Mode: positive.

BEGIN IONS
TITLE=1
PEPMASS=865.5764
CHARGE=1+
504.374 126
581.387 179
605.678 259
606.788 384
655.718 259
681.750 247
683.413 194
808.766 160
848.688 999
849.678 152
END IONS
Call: Best ion formula, uncertain: C45H86O13P+. Another ion of the same compound would help confirm this. Some main peaks are unassigned, so the spectrum may be mixed. Observed at 3160 s.

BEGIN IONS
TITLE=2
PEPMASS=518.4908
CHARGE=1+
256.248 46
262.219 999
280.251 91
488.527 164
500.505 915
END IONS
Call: The ion is C34H64NO2+. This scan alone may not settle the call. Some main peaks are unassigned, so the spectrum may be mixed. Observed at 3195 s.

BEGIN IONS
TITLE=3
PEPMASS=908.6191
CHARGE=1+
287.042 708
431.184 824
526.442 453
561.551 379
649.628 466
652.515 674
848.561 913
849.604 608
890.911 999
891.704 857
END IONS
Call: Best ion formula, uncertain: C47H91NO13P+. This scan alone may not settle the call. Observed at 3204 s.

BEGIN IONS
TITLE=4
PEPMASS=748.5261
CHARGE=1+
359.288 233
388.312 37
390.280 999 C27H36NO+
390.950 34
607.554 35
730.631 141
END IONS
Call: A weak lead: PE 38:5, C43H76NO8P, [M+H-H2O]+. Estimated probability 0.59. Observed at 3221 s.

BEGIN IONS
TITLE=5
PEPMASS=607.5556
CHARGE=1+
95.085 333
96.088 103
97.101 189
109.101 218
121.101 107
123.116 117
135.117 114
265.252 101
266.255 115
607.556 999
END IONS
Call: Best ion formula, uncertain: C39H73O4+. Observed at 3158 s.

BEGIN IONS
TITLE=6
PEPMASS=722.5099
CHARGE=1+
359.259 297 C26H33N+•
364.261 999 C18H39NO4P+
581.542 30
704.533 136
END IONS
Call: Best ion formula, uncertain: C41H73NO7P+. Likely class: Glycerophospholipids. Estimated probability 0.83. Observed at 3193 s.

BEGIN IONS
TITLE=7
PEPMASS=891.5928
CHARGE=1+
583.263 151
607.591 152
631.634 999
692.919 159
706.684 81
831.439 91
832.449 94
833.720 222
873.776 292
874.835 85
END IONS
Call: Best ion formula, uncertain: C47H88O13P+. Another ion of the same compound would help confirm this. Observed at 3217 s.

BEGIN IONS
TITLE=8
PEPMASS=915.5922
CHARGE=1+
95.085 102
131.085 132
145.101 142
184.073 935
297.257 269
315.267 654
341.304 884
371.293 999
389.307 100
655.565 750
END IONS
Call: Low-mass fragments fit 145.101 C11H13+, 131.085 C10H11+, 95.085 C7H11+. Observed at 3160 s.

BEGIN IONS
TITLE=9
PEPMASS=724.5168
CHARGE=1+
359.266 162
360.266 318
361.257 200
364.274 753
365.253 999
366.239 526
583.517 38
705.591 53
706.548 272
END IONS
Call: Best ion formula, uncertain: C41H73NO7P+. What was isolated is the M+2 isotope of that ion. Observed at 3202 s.

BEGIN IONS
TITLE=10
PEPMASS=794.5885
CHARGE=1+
184.030 739
185.000 100 C7H6O4P+
605.710 89
607.691 124
609.669 182
611.537 157 C41H71O3+
651.593 241 C41H79O5+
652.601 94
653.594 999
735.639 110
END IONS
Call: Best ion formula, uncertain: C42H85NO10P+. Estimated probability 0.57. Observed at 3202 s.

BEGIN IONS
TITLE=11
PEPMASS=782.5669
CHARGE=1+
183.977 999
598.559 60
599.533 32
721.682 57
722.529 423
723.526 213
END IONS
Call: Best ion formula, uncertain: C44H81NO8P+. Likely class: Glycerophospholipids. This scan alone may not settle the call. Estimated probability 0.82. Observed at 3220 s.

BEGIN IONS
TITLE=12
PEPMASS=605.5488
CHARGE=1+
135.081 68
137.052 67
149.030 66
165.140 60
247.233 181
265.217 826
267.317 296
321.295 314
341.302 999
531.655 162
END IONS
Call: Best ion formula, uncertain: C39H73O4+. Observed at 3213 s.

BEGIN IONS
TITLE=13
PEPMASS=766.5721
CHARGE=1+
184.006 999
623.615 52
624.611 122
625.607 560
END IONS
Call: Best ion formula, uncertain: C44H81NO7P+. This scan alone may not settle the call. Observed at 3186 s.

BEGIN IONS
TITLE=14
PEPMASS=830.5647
146.982 269 C2H5NaO4P+
184.073 81
625.518 158
647.500 999
771.492 422 C43H73NaO8P+ loss of C3H9N
830.566 197 C46H82NNaO8P+ precursor
END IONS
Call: C46H82NNaO8P+; most likely C46H82NO8P as [M+Na]+. No structure assigned. Likely class: Glycerophospholipids. Estimated probability 0.78. Observed at 3208 s.

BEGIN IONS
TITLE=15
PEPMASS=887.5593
282.947 999 C4H5NaO11P+
605.613 407
627.592 444 C39H79O5+
645.579 58
END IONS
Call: Best ion formula, uncertain: C45H85NaO13P+. This scan alone may not settle the call. Estimated probability 0.69. Observed at 3165 s.

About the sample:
Species: Homo sapiens
Mass spectrometer: LTQ Orbitrap Velos
Study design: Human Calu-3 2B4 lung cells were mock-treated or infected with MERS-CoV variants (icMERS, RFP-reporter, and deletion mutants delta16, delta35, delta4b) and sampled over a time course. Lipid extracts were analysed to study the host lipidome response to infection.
This injection: material: Calu-3 2B4 cells; treatment: MERS-CoV delta35 mutant infection; method: lipidomics, positive mode; time: 3 hours
Data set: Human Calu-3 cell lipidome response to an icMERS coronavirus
